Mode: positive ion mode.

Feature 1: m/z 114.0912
53.0026 33 C3HO+ (loss of C3H11N)
55.0181 17 C3H3O+ (loss of C3H9N)
55.0545 91 C4H7+ (loss of C2H5NO)
55.9347 65
67.0545 12 C5H7+ (loss of CH5NO)
68.0495 17 C4H6N+ (loss of C2H6O)
69.0700 60 C5H9+ (loss of CH3NO)
72.9371 129
79.0542 112 C6H7+ (loss of H2O + NH3)
90.9475 44
96.0807 27 C6H10N+ (loss of H2O)
97.0648 15 C6H9O+ (loss of NH3)
114.0913 999 C6H12NO+ (precursor)
Composition C6H12NO+; not identified further. Estimated probability 1.00. Retention 7.0 min.

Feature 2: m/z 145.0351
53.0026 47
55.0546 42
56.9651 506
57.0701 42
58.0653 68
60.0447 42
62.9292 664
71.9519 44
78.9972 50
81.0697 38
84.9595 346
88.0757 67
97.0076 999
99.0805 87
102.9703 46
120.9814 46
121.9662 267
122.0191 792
Formula: undetermined. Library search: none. Retention 7.0 min.

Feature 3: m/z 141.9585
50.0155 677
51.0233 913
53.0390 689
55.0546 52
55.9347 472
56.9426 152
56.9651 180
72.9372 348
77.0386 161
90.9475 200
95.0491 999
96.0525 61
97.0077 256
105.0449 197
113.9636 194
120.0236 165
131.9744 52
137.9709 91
Likely iron adduct ion: FeC3H4NO2+. Estimated probability 0.97. Retention 7.0 min.

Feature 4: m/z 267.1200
55.0545 61 C4H7+
56.9651 223
123.0807 52 C8H11O+ (loss of C4H9NaO4)
193.0834 403 C9H14NaO3+ (loss of C3H6O2)
267.1203 999 C12H20NaO5+ (precursor)
Tentative composition C12H20NaO5+. Estimated probability 0.76. Retention 7.0 min.
Candidates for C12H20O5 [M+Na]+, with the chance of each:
diethyl 2-ethyl-2-hydroxy-4-methylidenepentanedioate, C=C(CC(O)(CC)C(=O)OCC)C(=O)OCC, p=12%
something else, p=88%

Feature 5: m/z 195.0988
53.0025 164 C3HO+ (loss of C6H15NaO2)
53.0389 126 C4H5+ (loss of C5H11NaO3)
55.0183 252 C3H3O+ (loss of C6H13NaO2)
55.0546 999 C4H7+ (loss of C5H9NaO3)
56.0499 102
56.9650 115
57.0702 114 C4H9+ (loss of C5H7NaO3)
67.0544 694 C5H7+ (loss of C4H9NaO3)
69.0700 381 C5H9+ (loss of C4H7NaO3)
70.0652 88
79.0542 340 C6H7+ (loss of C3H9NaO3)
81.0698 648 C6H9+ (loss of C3H7NaO3)
83.0852 64 C6H11+ (loss of C3H5NaO3)
84.0444 132
91.0545 93 C7H7+ (loss of C2H9NaO3)
93.0699 110 C7H9+ (loss of C2H7NaO3)
95.0854 451 C7H11+ (loss of C2H5NaO3)
Tentative composition C9H16NaO3+. Estimated probability 0.63. Retention 7.0 min.
Candidates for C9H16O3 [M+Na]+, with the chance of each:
FA 9:1+1O, O=CCCCCCCCC(=O)O, p=8%
8-oxo-nonanoic acid, CC(=O)CCCCCCC(=O)O, p=3%
something else, p=89%

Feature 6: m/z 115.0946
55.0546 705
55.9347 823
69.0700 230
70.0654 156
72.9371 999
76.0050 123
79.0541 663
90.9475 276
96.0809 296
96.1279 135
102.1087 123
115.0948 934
Composition C6H12NO+; not identified further. The selected precursor is its M+1 isotope peak. Retention 7.0 min.

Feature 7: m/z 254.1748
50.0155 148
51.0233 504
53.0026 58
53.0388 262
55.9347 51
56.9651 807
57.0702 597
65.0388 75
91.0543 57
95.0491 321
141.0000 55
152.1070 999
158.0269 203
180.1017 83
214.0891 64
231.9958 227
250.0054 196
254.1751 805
Fragments with one fitting formula: 152.1070 C9H14NO+, 95.0491 C6H7O+, 91.0543 C7H7+, 65.0388 C5H5+, 57.0702 C4H9+, 53.0388 C4H5+, 51.0233 C4H3+. Formula: undetermined. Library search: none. Retention 7.0 min.

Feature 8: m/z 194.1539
51.0234 106 C4H3+ (loss of C8H17NO)
53.0026 61 C3HO+ (loss of C9H19N)
53.0389 33 C4H5+ (loss of C8H15NO)
55.0545 99 C4H7+ (loss of C8H13NO)
56.9651 101
67.0544 112 C5H7+ (loss of C7H13NO)
69.0699 32 C5H9+ (loss of C7H11NO)
70.0652 71 C4H8N+ (loss of C8H12O)
79.0542 72 C6H7+ (loss of C6H13NO)
81.0698 90 C6H9+ (loss of C6H11NO)
91.0542 37 C7H7+ (loss of C5H13NO)
93.0697 68 C7H9+ (loss of C5H11NO)
95.0492 36 C6H7O+ (loss of C6H13N)
95.0854 33 C7H11+ (loss of C5H9NO)
98.0599 32 C5H8NO+ (loss of C7H12)
107.0491 76 C7H7O+ (loss of C5H13N)
135.0439 66
194.1539 999 C12H20NO+ (precursor)
Tentative composition C12H20NO+. Estimated probability 0.75. Retention 7.0 min.

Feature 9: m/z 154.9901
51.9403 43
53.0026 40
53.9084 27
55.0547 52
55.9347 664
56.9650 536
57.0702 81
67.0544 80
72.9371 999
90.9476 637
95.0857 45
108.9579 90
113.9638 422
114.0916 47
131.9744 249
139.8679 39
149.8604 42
Likely inorganic or metal-containing ion. Estimated probability 0.80. Retention 7.0 min.

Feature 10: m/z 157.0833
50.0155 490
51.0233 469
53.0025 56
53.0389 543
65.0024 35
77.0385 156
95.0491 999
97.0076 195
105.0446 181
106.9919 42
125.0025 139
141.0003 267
Tentative composition C6H14NaO3+. This spectrum alone may not be enough to confirm it. Retention 7.1 min.

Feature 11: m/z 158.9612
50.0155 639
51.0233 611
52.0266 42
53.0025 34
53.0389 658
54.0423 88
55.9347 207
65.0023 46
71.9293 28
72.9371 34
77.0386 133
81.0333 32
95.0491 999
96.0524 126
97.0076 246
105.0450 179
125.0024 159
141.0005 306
Formula: undetermined. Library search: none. Retention 7.1 min.

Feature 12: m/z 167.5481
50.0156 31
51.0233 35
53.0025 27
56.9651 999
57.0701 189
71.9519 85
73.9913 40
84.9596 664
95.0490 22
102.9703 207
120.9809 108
Likely inorganic or metal-containing ion. Estimated probability 0.80. Retention 7.1 min.

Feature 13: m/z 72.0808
53.0025 73
55.0182 54
55.0545 999 C4H7+ (loss of NH3)
57.0575 57
60.9580 431
70.2279 52
70.5486 68
72.0808 805 C4H10N+ (precursor)
Composition C4H10N+; not identified further. Estimated probability 1.00. Retention 7.1 min.

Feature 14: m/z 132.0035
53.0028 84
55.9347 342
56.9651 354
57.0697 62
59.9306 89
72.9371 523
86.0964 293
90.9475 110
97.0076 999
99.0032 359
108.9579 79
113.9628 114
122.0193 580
Formula: undetermined. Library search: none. Retention 7.1 min.

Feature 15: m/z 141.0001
50.0155 584 C4H2+•
51.0233 881 C4H3+ (loss of C2H2O2S)
53.0026 53 C3HO+ (loss of C3H4OS)
53.0389 692 C4H5+ (loss of C2O2S)
55.0180 35
55.9347 264
56.9425 102
56.9651 39
72.9372 251
74.0966 31
77.0387 147 C6H5+ (loss of O2S)
81.0334 27
90.9477 104
95.0491 999
96.0525 40
105.0449 208
113.9639 50
116.9661 42
Composition C6H5O2S+; not identified further. Estimated probability 1.00. Retention 7.1 min.

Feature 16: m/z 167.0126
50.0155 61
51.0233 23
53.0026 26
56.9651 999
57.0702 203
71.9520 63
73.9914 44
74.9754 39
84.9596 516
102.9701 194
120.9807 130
Likely inorganic or metal-containing ion. Estimated probability 0.80. Retention 7.1 min.

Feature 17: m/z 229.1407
51.0234 77 C4H3+ (loss of C6H19NaO4)
53.0391 87 C4H5+ (loss of C6H17NaO4)
56.9652 67
95.0493 110 C6H7O+ (loss of C4H15NaO3)
229.1409 999 C10H22NaO4+ (precursor)
Ion C10H22NaO4+, likely [M+Na]+ of C10H22O4; structure open. Another ion of the same compound would help confirm this. Estimated probability 0.72. Retention 7.1 min.

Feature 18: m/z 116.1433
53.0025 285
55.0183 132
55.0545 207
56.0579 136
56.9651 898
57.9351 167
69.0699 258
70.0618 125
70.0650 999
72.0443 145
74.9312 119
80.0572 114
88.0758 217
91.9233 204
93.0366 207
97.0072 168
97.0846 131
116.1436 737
Tentative composition C7H18N+. Retention 7.1 min.

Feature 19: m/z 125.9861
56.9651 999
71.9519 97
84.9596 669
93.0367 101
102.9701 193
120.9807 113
Likely inorganic or metal-containing ion. Estimated probability 0.80. Retention 7.2 min.

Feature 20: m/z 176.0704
50.0155 173 C4H2+•
51.0233 224 C4H3+ (loss of C6H7NO2)
53.0025 28
53.0390 26
55.9347 38
56.9651 146
57.0701 72
62.0154 27
63.0231 66 C5H3+ (loss of C5H7NO2)
95.0490 27
103.0542 171 C8H7+ (loss of C2H3NO2)
130.0651 999 C9H8N+ (loss of CH2O2)
131.0685 81
176.0704 69 C10H10NO2+ (precursor)
Tentatively Indole-3-acetic acid, O=C(O)Cc1c[nH]c2ccccc12 (C10H9NO2, [M+H]+). Estimated probability 0.62. Retention 7.2 min.
Candidates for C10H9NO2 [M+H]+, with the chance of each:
Indole-3-acetic acid, O=C(O)Cc1c[nH]c2ccccc12, p=62%
something else, p=38%

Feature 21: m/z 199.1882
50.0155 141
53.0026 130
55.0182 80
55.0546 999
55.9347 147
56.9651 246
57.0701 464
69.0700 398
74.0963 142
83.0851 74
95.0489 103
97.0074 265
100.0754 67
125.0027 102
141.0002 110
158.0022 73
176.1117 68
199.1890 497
Fragments with one fitting formula: 74.0963 C4H12N+. Formula: undetermined. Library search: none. Retention 7.2 min.

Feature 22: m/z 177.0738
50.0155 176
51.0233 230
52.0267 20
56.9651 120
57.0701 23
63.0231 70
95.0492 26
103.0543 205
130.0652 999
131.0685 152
Likely Indole-3-acetic acid, O=C(O)Cc1c[nH]c2ccccc12 (C10H9NO2, [M+H]+). The selected precursor is its M+1 isotope peak. Estimated probability 0.74. Retention 7.2 min.

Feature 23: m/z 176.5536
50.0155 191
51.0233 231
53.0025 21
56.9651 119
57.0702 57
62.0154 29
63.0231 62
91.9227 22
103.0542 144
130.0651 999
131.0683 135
Formula: undetermined. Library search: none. Retention 7.2 min.

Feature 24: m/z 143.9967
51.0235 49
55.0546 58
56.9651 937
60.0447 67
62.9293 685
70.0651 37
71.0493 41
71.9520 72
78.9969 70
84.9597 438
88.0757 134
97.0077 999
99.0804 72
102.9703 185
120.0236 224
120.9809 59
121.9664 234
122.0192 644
Likely inorganic or metal-containing ion. This scan alone may not settle the call. Estimated probability 0.78. Retention 7.2 min.

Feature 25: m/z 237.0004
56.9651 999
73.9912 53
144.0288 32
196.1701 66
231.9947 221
Likely calcium adduct ion: CaC8H9N2O2S+. Estimated probability 0.56. Retention 7.2 min.

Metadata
Source: Homo sapiens
MS platform: Q Exactive
Material: plasma
Clinical group: first episode psychosis
Dataset: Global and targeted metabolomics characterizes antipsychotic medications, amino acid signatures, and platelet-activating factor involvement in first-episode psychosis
